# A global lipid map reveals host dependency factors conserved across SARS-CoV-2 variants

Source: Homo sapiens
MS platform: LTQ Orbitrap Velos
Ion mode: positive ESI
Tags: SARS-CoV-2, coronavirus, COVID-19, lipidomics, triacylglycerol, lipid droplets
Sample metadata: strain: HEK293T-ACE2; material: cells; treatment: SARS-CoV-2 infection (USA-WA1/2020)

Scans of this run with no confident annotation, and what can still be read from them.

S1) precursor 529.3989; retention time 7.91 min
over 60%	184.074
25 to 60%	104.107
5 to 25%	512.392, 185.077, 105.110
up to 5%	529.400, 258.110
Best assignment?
Candidate ion formulas, none certain: C25H58N2O7P+ 0.42. By mass alone: 104.107 C5H14NO+. Commonly read as 104.107 (choline), though other structures fit.

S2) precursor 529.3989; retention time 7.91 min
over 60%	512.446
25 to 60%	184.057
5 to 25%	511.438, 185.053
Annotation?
Tentative composition C32H53N2O4+. This scan alone may not settle the call. Much of the strong signal is not assigned to this ion.

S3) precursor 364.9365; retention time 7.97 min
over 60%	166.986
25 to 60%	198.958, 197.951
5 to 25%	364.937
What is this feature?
Likely inorganic or metal-containing ion.
